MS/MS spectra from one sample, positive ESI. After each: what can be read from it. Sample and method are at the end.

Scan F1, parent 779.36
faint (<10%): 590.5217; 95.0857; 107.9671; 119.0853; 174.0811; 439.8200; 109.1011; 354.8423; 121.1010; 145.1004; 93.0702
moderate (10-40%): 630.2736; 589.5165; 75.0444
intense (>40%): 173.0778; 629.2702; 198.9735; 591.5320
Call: Fragments with one fitting formula: 119.0853 C9H11+, 109.1011 C8H13+, 95.0857 C7H11+, 75.0444 C3H7O2+. Eluted at 18.8 min.

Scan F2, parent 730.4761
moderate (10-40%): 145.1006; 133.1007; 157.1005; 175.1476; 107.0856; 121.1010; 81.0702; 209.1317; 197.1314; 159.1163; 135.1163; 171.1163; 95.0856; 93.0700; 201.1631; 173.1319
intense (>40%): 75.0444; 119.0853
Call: Fragments with one fitting formula: 121.1010 C9H13+, 119.0853 C9H11+, 107.0856 C8H11+, 95.0856 C7H11+, 93.0700 C7H9+, 81.0702 C6H9+, 75.0444 C3H7O2+. Eluted at 18.8 min.

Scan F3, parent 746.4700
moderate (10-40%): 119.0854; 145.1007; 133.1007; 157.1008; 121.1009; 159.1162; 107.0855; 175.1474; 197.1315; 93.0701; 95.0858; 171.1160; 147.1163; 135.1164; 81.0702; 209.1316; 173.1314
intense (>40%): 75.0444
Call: Fragments with one fitting formula: 121.1009 C9H13+, 119.0854 C9H11+, 107.0855 C8H11+, 95.0858 C7H11+, 93.0701 C7H9+, 81.0702 C6H9+, 75.0444 C3H7O2+. Eluted at 18.9 min.

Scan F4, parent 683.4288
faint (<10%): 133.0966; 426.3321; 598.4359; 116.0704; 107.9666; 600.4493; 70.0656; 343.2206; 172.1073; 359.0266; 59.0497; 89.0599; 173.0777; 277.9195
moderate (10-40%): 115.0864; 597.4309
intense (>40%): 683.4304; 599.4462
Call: Fragments with one fitting formula: 116.0704 C5H10NO2+, 115.0864 C5H11N2O+, 70.0656 C4H8N+. Eluted at 18.9 min.

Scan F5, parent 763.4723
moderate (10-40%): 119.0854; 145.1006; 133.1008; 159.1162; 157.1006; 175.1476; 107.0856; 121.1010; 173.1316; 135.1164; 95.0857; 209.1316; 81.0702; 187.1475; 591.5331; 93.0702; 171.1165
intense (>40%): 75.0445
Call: Fragments with one fitting formula: 171.1165 C13H15+, 133.1008 C10H13+, 121.1010 C9H13+, 119.0854 C9H11+, 107.0856 C8H11+, 95.0857 C7H11+, 93.0702 C7H9+, 81.0702 C6H9+, 75.0445 C3H7O2+. Eluted at 18.9 min.

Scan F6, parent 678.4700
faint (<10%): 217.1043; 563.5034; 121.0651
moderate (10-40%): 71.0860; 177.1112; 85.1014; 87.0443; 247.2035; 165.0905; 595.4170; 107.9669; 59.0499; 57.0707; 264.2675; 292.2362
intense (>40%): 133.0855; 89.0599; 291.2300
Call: Fragments with one fitting formula: 121.0651 C8H9O+, 89.0599 C4H9O2+, 87.0443 C4H7O2+, 85.1014 C6H13+, 71.0860 C5H11+, 59.0499 C3H7O+, 57.0707 C4H9+. Eluted at 18.9 min.

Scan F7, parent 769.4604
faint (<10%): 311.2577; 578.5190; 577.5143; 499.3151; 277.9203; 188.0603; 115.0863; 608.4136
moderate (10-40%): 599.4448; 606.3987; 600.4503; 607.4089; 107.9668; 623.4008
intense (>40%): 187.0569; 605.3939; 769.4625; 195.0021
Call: Fragments with one fitting formula: 115.0863 C5H11N2O+. Eluted at 18.9 min.

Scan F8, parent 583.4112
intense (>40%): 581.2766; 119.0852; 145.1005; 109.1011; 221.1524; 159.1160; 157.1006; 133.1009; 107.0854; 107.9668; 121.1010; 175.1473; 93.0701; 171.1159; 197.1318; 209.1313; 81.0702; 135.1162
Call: Fragments with one fitting formula: 133.1009 C10H13+, 121.1010 C9H13+, 119.0852 C9H11+, 109.1011 C8H13+, 107.0854 C8H11+, 93.0701 C7H9+, 81.0702 C6H9+. Eluted at 18.9 min.

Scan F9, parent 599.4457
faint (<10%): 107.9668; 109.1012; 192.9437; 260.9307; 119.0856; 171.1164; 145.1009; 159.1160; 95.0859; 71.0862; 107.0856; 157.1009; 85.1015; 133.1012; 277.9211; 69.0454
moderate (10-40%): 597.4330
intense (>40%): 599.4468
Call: Fragments with one fitting formula: 157.1009 C12H13+, 145.1009 C11H13+, 133.1012 C10H13+, 119.0856 C9H11+, 109.1012 C8H13+, 107.0856 C8H11+, 95.0859 C7H11+, 85.1015 C6H13+, 71.0862 C5H11+, 69.0454 C3H5N2+. Eluted at 19.0 min.

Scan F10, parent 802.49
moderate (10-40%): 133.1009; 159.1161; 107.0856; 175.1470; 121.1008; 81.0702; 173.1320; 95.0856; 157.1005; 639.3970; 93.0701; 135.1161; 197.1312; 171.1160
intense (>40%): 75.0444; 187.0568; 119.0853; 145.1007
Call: Fragments with one fitting formula: 133.1009 C10H13+, 121.1008 C9H13+, 119.0853 C9H11+, 107.0856 C8H11+, 95.0856 C7H11+, 93.0701 C7H9+, 81.0702 C6H9+, 75.0444 C3H7O2+. Eluted at 19.0 min.

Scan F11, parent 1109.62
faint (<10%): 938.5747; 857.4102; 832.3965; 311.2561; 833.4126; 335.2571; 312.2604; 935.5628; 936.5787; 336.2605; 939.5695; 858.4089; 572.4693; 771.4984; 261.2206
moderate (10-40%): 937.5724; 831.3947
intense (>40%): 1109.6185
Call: No annotation. Eluted at 19.0 min.

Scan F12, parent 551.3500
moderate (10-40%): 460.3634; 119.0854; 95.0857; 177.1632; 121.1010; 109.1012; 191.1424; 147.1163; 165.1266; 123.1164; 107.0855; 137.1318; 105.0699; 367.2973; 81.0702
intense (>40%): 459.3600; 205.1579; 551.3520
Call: Fragments with one fitting formula: 123.1164 C9H15+, 121.1010 C9H13+, 119.0854 C9H11+, 109.1012 C8H13+, 107.0855 C8H11+, 105.0699 C8H9+, 95.0857 C7H11+, 81.0702 C6H9+. Eluted at 19.0 min.

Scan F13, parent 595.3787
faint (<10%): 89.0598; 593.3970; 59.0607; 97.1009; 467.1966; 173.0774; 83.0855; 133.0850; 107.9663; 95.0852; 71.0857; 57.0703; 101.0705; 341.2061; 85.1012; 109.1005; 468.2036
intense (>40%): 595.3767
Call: Fragments with one fitting formula: 101.0705 C4H9N2O+, 97.1009 C7H13+, 95.0852 C7H11+, 89.0598 C4H9O2+, 85.1012 C6H13+, 83.0855 C6H11+, 71.0857 C5H11+, 59.0607 C2H7N2+, 57.0703 C4H9+. Eluted at 19.0 min.

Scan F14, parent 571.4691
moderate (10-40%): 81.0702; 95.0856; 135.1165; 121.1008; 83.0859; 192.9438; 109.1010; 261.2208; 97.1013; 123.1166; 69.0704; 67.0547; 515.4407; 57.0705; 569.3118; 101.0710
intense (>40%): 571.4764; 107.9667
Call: Fragments with one fitting formula: 135.1165 C10H15+, 123.1166 C9H15+, 121.1008 C9H13+, 109.1010 C8H13+, 101.0710 C4H9N2O+, 97.1013 C7H13+, 95.0856 C7H11+, 83.0859 C6H11+, 81.0702 C6H9+, 69.0704 C5H9+, 67.0547 C5H7+, 57.0705 C4H9+. Eluted at 19.0 min.

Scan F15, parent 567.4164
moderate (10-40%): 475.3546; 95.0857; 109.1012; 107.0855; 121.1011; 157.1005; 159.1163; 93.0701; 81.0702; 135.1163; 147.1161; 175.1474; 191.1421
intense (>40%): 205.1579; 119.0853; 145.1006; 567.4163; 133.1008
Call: Fragments with one fitting formula: 133.1008 C10H13+, 121.1011 C9H13+, 119.0853 C9H11+, 109.1012 C8H13+, 107.0855 C8H11+, 95.0857 C7H11+, 93.0701 C7H9+, 81.0702 C6H9+. Eluted at 19.0 min.

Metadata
Organism or sample type: Nostoc punctiforme
Mass spectrometer: Q Exactive
Preparation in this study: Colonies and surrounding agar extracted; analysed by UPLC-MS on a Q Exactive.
Extract: agar surrounding colonies
Strain: ATCC 29133 (PCC 73102)
Genotype: pks2 knockout
Data set: Nostoc punctiforme ATCC 29133
